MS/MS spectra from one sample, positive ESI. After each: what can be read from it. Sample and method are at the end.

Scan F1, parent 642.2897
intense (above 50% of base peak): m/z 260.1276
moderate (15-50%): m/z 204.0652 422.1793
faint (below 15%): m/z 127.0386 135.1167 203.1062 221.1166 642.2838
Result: Formula candidates: C34H44NO11+ 0.82. Top candidate: [M+H]+ of C34H43NO11. Assuming C34H44NO11+: fragments: 260.1276 C15H18NO3+, 204.0652 C11H10NO3+, 135.1167 C10H15+. It comes off at 7.7 min.

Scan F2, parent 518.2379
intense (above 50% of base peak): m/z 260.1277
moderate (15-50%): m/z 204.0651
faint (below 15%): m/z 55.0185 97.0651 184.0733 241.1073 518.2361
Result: Tentative composition C27H36NO9+. It comes off at 7.6 min.
Peak assignments: m/z 97.0651 C6H9O+; m/z 204.0651 C11H10NO3+; m/z 260.1277 C15H18NO3+; m/z 518.2361 C27H36NO9+ precursor

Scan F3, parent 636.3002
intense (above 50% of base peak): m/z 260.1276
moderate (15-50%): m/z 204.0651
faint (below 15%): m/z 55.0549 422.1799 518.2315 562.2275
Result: Tentative composition C32H46NO12+. Another ion of the same compound would help confirm this. It comes off at 7.6 min.
Peak assignments: m/z 204.0651 C11H10NO3+; m/z 260.1276 C15H18NO3+; m/z 422.1799 C21H28NO8+; m/z 562.2275 C28H36NO11+ (loss of C4H10O)

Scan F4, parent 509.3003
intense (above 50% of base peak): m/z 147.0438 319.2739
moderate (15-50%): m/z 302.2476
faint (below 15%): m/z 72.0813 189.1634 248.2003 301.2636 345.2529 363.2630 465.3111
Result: C30H41N2O5+; most likely C30H40N2O5 as [M+H]+. No structure assigned. It comes off at 7.6 min.
Peak assignments: m/z 72.0813 C4H10N+; m/z 147.0438 C9H7O2+; m/z 248.2003 C16H26NO+; m/z 301.2636 C20H33N2+; m/z 302.2476 C20H32NO+; m/z 319.2739 C20H35N2O+; m/z 345.2529 C21H33N2O2+; m/z 465.3111 C29H41N2O3+ (loss of CO2)

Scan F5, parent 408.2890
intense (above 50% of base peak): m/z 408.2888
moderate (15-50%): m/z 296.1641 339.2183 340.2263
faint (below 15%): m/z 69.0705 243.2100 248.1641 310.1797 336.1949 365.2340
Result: C27H38NO2+; most likely C27H37NO2 as [M+H]+. No structure assigned. It comes off at 7.5 min.
Peak assignments: m/z 69.0705 C5H9+; m/z 248.1641 C15H22NO2+; m/z 296.1641 C19H22NO2+; m/z 310.1797 C20H24NO2+ (loss of C7H14); m/z 340.2263 C22H30NO2+ (loss of C5H8); m/z 408.2888 C27H38NO2+ precursor

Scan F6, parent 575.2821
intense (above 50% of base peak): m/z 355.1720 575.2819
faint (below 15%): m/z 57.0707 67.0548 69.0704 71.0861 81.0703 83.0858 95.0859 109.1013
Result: Tentative composition C29H44NaO10+. It comes off at 7.5 min.
Peak assignments: m/z 57.0707 C4H9+; m/z 67.0548 C5H7+; m/z 69.0704 C5H9+; m/z 71.0861 C5H11+; m/z 81.0703 C6H9+; m/z 83.0858 C6H11+; m/z 95.0859 C7H11+; m/z 109.1013 C8H13+; m/z 355.1720 C16H28NaO7+; m/z 575.2819 C29H44NaO10+ precursor

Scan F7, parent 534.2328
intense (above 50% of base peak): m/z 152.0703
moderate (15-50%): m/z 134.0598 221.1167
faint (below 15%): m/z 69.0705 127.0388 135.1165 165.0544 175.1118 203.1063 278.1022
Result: Tentative composition C27H36NO10+. It comes off at 7.5 min.
Peak assignments: m/z 69.0705 C5H9+; m/z 127.0388 C6H7O3+; m/z 134.0598 C8H8NO+; m/z 135.1165 C10H15+; m/z 152.0703 C8H10NO2+; m/z 203.1063 C13H15O2+; m/z 221.1167 C13H17O3+

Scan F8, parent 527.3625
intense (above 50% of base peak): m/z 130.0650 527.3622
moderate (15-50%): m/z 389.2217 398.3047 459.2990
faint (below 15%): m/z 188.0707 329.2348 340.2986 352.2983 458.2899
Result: Tentative composition C35H47N2O2+. It comes off at 7.9 min.
Peak assignments: m/z 130.0650 C9H8N+; m/z 188.0707 C11H10NO2+; m/z 389.2217 C25H29N2O2+; m/z 398.3047 C26H40NO2+; m/z 527.3622 C35H47N2O2+ precursor

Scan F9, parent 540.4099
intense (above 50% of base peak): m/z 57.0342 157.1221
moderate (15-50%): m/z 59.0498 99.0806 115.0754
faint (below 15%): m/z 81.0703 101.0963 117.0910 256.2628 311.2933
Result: C27H58NO9+; most likely C27H54O9 as [M+NH4]+. No structure assigned. It comes off at 8.0 min.
Possible structures for C27H54O9 [M+NH4]+ (probability): C=CCOCC(C)OCC(C)OCC(C)OCC(C)OCC(C)OCC(C)OCC(C)OCC(C)O (in silico) 0.19; C=CCOC(C)COC(C)COC(C)COC(C)COC(C)COC(C)COC(C)COC(C)CO (in silico) 0.03; none of these 0.78
Peak assignments: m/z 57.0342 C3H5O+; m/z 59.0498 C3H7O+; m/z 81.0703 C6H9+; m/z 99.0806 C6H11O+; m/z 101.0963 C6H13O+; m/z 115.0754 C6H11O2+; m/z 117.0910 C6H13O2+; m/z 157.1221 C9H17O2+; m/z 256.2628 C16H34NO+

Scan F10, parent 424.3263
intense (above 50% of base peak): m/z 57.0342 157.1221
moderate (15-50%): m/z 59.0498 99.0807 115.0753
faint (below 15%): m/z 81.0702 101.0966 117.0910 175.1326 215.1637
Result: Tentatively C=CCOCC(C)OCC(C)OCC(C)OCC(C)OCC(C)OCC(C)O (C21H42O7, [M+NH4]+). It comes off at 7.6 min.
Possible structures for C21H42O7 [M+NH4]+ (probability): C=CCOCC(C)OCC(C)OCC(C)OCC(C)OCC(C)OCC(C)O 0.61; C=CCOC(C)COC(C)COC(C)COC(C)COC(C)COC(C)CO (in silico) 0.03; none of these 0.36
Peak assignments: m/z 57.0342 C3H5O+; m/z 59.0498 C3H7O+; m/z 81.0702 C6H9+; m/z 99.0807 C6H11O+; m/z 101.0966 C6H13O+; m/z 115.0753 C6H11O2+; m/z 117.0910 C6H13O2+; m/z 157.1221 C9H17O2+; m/z 175.1326 C9H19O3+; m/z 215.1637 C12H23O3+

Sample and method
Organism or sample type: Citrus limonia
MS platform: Orbitrap Fusion
Study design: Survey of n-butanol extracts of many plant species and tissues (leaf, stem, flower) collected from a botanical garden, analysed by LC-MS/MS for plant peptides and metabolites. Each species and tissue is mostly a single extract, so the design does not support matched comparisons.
Setting: botanical garden, adult live plants
Material: stem
Data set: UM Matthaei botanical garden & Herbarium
